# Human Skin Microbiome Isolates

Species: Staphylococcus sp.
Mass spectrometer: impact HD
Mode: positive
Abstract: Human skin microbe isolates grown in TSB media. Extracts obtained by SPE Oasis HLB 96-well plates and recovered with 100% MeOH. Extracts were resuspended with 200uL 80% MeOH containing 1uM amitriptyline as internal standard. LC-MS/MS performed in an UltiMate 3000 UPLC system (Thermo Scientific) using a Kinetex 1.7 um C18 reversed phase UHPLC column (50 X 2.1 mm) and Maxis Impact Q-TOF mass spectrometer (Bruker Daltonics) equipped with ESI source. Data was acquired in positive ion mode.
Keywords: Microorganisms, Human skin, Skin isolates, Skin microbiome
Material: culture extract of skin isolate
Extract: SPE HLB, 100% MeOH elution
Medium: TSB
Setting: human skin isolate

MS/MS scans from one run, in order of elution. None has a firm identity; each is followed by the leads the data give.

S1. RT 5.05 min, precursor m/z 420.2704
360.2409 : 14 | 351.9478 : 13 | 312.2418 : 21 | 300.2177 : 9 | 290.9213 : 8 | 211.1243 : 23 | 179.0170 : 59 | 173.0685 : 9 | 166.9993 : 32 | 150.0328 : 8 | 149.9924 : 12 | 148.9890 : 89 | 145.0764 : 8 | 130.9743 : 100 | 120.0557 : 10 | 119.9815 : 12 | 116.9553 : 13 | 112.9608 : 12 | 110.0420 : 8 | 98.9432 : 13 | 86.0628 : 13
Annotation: Fragments with one fitting formula: 145.0764 C9H9N2+.

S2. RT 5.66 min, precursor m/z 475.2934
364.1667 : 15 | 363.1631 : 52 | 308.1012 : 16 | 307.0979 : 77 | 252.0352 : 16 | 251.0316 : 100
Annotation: Tentative composition C26H35N8O+. Another ion of the same compound would help confirm this. Much of the strong signal is not assigned to this ion.

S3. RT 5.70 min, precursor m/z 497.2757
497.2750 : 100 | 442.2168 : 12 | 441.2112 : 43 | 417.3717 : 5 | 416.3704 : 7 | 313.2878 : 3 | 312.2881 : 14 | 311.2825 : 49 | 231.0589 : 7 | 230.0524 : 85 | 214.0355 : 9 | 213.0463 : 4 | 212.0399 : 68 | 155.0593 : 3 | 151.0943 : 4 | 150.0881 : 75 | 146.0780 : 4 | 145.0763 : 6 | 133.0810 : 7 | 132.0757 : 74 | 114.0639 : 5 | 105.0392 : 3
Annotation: Tentative composition C26H34N8NaO+. A better scan would help confirm this.

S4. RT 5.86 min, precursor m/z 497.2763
497.2740 : 100 C27H37N4O5+ (precursor) | 442.2110 : 10 | 441.2133 : 31 C23H29N4O5+ (loss of C4H8)
Annotation: Tentative composition C27H37N4O5+. A better scan would help confirm this. Estimated probability 0.70.

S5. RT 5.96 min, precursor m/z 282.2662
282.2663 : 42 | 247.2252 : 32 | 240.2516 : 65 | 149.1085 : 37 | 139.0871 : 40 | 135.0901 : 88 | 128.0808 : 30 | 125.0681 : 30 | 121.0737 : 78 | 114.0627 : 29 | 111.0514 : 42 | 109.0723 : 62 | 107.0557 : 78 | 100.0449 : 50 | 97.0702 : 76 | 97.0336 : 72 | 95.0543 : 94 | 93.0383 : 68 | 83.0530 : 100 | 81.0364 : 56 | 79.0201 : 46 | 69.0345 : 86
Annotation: No confident match or formula.

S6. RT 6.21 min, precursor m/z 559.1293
559.1285 : 100 C26H25ClN6NaO3S+ (precursor) | 369.3286 : 11 | 361.0193 : 7 C20H10ClN2OS+ | 358.0623 : 10 | 357.0608 : 34 | 356.0581 : 11 | 301.0489 : 26 | 299.0501 : 13 | 286.9918 : 16 | 285.9999 : 7 | 284.9966 : 12 | 283.0387 : 5 | 282.0419 : 10 | 227.0222 : 14 | 226.0299 : 14 | 225.0393 : 15 | 224.0490 : 8 | 223.0487 : 16 | 199.1261 : 6 C10H19N2S+ | 194.9842 : 6 | 176.9718 : 6 C7H3ClNaO2+ | 73.0115 : 6 C3H5S+
Annotation: Tentative composition C26H25ClN6NaO3S+. A better scan would help confirm this. Estimated probability 0.69.
Chance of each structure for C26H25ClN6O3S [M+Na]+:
- N#CCCN(C1CCCC1)S(=O)(=O)c1ccc(Nc2ncc3c(n2)-c2ccc(Cl)cc2NC(=O)C3)cc1 (0.08)
- [C-]#[N+]CCN(C1CCCC1)S(=O)(=O)c1ccc(Nc2ncc3c(n2)-c2ccc(Cl)cc2NC(=O)C3)cc1 (0.03)
- other (0.89)

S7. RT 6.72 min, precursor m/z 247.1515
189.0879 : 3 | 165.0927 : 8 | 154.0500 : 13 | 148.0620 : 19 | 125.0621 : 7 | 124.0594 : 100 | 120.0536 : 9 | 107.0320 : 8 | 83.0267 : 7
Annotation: Not annotated.

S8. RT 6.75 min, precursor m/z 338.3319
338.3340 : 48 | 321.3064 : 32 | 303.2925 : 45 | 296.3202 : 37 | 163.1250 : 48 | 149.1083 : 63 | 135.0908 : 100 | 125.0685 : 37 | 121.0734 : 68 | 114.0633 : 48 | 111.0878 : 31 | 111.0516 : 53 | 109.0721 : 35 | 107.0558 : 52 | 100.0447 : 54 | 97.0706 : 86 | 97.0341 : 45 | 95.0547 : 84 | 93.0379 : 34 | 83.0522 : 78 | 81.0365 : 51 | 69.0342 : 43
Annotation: Neutral losses: C2H2O to 296.3202.

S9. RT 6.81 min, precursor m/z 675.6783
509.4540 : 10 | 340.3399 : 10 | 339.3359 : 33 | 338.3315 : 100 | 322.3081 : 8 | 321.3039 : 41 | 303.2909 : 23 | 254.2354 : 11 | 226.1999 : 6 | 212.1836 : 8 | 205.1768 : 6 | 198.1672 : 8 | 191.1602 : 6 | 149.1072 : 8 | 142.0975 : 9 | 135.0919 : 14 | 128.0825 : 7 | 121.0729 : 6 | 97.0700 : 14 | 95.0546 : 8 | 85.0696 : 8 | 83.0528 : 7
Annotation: Fragments with one fitting formula: 149.1072 C9H13N2+, 142.0975 C6H12N3O+, 135.0919 C8H11N2+.

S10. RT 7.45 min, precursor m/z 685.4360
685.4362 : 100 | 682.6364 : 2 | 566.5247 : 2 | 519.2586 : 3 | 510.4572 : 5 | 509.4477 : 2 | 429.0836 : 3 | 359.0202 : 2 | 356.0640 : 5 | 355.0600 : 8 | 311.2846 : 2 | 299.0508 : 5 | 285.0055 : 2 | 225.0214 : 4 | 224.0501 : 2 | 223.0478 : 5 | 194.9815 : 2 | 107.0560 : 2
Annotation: Tentative composition C42H63NaO4P+. Another ion of the same compound would help confirm this.

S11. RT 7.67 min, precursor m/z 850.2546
445.1170 : 8 | 431.0837 : 7 | 430.0796 : 8 | 429.0818 : 19 C21H17O10+ | 372.0922 : 10 C15H18NO10+ | 371.0927 : 29 C23H15O5+ | 361.0165 : 6 | 360.0200 : 10 | 359.0190 : 32 | 357.0600 : 20 C18H13O8+ | 356.0616 : 31 | 355.0605 : 100 | 341.0066 : 6 | 300.0516 : 11 | 299.0499 : 37 | 297.0696 : 7 | 284.9960 : 18 C6H7NO12+• | 281.0366 : 10 | 266.9848 : 8 | 225.0259 : 9 | 223.0462 : 23 | 149.0204 : 8
Annotation: Tentative composition C42H44NO18+. Another ion of the same compound would help confirm this. Estimated probability 0.78.

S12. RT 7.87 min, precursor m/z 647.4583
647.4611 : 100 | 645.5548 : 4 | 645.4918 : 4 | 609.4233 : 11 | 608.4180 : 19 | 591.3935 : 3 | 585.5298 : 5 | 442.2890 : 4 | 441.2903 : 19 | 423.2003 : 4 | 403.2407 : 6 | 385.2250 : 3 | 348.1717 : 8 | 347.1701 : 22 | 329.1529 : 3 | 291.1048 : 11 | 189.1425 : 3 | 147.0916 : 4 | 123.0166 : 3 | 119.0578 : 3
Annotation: Neutral losses: C4H8 to 591.3935. Fragments with one fitting formula: 147.0916 C9H11N2+.

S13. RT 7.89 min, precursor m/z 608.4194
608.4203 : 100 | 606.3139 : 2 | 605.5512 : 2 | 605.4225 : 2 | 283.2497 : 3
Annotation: Tentative composition C31H64NO6P2+. A better scan would help confirm this.

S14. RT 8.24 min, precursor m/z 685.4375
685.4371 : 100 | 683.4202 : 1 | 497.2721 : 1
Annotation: The ion is C42H63NaO4P+. Another ion of the same compound would help confirm this.

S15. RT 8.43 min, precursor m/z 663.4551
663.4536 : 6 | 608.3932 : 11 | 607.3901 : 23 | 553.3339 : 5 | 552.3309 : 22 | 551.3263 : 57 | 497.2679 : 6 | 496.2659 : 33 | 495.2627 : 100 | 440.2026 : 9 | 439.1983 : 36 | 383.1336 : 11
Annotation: The ion is C42H64O4P+. A better scan would help confirm this.
